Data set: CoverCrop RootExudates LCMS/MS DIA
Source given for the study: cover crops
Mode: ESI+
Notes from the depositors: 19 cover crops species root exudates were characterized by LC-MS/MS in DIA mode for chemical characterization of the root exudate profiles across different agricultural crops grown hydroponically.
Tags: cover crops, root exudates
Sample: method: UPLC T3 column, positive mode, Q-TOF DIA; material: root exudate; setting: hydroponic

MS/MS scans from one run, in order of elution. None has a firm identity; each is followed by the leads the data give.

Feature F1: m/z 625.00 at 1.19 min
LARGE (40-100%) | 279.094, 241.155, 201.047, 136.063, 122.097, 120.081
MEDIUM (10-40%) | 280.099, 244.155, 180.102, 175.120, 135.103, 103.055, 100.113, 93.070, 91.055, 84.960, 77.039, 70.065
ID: Reads as inorganic or metal-containing ion. A better scan would help confirm this. Estimated probability 0.78.

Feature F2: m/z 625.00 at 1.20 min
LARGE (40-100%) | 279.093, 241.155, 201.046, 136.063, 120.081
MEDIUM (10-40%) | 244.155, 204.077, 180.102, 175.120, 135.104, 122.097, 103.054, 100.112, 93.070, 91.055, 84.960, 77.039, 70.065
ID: Reads as inorganic or metal-containing ion. A better scan would help confirm this. Estimated probability 0.78.

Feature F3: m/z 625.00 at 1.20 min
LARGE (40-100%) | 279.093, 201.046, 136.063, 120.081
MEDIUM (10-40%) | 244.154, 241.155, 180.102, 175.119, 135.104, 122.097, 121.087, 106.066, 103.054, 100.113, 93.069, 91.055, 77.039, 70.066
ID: Reads as inorganic or metal-containing ion. A better scan would help confirm this. Estimated probability 0.78.

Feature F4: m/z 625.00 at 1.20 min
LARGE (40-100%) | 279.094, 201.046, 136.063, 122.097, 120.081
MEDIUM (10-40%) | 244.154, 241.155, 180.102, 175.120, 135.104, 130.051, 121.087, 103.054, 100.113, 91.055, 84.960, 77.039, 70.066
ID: Reads as inorganic or metal-containing ion. A better scan would help confirm this. Estimated probability 0.78.

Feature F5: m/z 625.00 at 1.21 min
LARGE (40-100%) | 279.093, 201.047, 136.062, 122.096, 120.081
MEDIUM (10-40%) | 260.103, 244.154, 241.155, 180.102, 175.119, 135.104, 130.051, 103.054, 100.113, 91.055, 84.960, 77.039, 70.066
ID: Reads as inorganic or metal-containing ion. A better scan would help confirm this. Estimated probability 0.78.

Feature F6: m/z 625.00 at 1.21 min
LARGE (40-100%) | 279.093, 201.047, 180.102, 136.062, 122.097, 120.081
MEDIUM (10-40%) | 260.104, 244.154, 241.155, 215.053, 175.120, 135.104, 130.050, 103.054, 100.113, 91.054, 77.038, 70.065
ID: Reads as inorganic or metal-containing ion. A better scan would help confirm this. Estimated probability 0.78.

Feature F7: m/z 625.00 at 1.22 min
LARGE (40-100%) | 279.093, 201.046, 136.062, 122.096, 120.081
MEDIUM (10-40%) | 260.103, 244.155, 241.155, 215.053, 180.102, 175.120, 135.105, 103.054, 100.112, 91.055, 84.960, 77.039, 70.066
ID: Reads as inorganic or metal-containing ion. A better scan would help confirm this. Estimated probability 0.78.

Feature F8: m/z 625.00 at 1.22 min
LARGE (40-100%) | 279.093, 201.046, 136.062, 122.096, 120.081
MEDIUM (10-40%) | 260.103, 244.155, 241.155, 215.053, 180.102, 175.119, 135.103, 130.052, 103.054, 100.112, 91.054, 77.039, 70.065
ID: Reads as inorganic or metal-containing ion. A better scan would help confirm this. Estimated probability 0.78.

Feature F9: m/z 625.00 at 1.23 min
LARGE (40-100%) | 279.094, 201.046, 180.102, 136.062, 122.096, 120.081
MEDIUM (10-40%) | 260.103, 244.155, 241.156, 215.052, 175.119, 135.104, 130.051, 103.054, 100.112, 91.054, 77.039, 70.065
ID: Reads as inorganic or metal-containing ion. A better scan would help confirm this. Estimated probability 0.78.

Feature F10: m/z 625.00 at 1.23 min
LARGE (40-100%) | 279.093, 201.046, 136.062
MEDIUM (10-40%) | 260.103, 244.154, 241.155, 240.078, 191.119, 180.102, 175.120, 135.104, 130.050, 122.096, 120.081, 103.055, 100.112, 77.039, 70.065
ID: Reads as inorganic or metal-containing ion. A better scan would help confirm this. Estimated probability 0.78.

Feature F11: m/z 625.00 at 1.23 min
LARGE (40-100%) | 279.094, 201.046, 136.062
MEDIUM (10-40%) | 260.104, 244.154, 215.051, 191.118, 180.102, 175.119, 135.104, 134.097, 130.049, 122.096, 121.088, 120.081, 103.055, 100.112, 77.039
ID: Reads as inorganic or metal-containing ion. A better scan would help confirm this. Estimated probability 0.78.

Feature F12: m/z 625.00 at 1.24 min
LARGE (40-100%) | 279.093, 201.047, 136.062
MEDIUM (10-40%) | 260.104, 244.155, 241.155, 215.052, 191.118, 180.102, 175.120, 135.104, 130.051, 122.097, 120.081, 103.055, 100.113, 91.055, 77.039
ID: Reads as inorganic or metal-containing ion. A better scan would help confirm this. Estimated probability 0.78.

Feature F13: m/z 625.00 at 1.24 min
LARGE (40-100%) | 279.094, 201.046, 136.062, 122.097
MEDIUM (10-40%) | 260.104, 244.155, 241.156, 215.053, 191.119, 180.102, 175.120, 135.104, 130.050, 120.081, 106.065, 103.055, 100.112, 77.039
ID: Reads as inorganic or metal-containing ion. A better scan would help confirm this. Estimated probability 0.78.

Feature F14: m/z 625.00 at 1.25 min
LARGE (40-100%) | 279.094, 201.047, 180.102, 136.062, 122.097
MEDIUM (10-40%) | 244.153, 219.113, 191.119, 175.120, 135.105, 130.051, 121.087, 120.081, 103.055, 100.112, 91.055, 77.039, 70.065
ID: Reads as inorganic or metal-containing ion. A better scan would help confirm this. Estimated probability 0.78.

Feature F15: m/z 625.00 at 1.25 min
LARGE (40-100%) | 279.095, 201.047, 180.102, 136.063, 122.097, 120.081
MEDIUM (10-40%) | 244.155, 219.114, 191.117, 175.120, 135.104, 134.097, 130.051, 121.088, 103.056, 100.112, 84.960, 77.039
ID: Reads as inorganic or metal-containing ion. A better scan would help confirm this. Estimated probability 0.78.
